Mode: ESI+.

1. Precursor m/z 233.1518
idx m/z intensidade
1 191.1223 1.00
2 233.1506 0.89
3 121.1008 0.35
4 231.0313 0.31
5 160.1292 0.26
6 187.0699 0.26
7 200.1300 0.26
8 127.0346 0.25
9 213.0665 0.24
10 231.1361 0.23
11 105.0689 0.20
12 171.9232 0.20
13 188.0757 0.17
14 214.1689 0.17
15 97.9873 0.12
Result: Tentative composition C13H22NaO2+. This ion alone may not settle the call. Much of the strong signal is not assigned to this ion. Retention time: 4.7 min.

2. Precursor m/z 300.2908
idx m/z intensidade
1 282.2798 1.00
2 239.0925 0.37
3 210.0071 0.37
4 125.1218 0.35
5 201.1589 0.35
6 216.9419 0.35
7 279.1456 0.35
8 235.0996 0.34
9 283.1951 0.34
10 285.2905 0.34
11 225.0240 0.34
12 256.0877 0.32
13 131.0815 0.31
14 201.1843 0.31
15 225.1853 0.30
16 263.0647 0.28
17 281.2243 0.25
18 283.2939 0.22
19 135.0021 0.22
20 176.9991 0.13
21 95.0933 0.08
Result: Tentative composition C18H38NO2+. Much of the strong signal is not assigned to this ion. Retention time: 5.5 min.

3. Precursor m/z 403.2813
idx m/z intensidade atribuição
1 226.2154 1.00 C14H28NO+
2 227.2193 0.15
3 270.2393 0.13
4 403.2764 0.07 C20H39N2O6+ (precursor)
5 284.2165 0.05
6 228.2240 0.05
7 213.1654 0.04 C16H21+
8 270.2786 0.04 C17H36NO+
Result: Tentative composition C20H39N2O6+. (p = 0.58). Retention time: 4.6 min.
Structure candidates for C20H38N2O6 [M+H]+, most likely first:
- 44% CCCCCCCCCCCC(=O)NCCN(CCOCC(=O)O)CC(=O)O
- 56% not listed

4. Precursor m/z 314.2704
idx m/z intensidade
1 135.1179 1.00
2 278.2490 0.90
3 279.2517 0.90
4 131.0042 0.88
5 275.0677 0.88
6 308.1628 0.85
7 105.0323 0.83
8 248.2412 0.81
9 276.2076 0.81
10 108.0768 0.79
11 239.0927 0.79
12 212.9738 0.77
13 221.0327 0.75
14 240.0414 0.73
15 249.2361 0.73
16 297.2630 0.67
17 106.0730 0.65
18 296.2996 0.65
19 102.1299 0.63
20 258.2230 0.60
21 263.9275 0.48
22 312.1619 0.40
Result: Tentative composition C18H36NO3+. A better scan would help confirm this. Much of the strong signal is not assigned to this ion. Retention time: 4.5 min.

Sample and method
Sample origin: Homo sapiens
Acquired on: maXis
Method: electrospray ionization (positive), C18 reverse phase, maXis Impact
Extract: ethanol-water (1:1)
Material: skin swab
Clinical group: healthy
Data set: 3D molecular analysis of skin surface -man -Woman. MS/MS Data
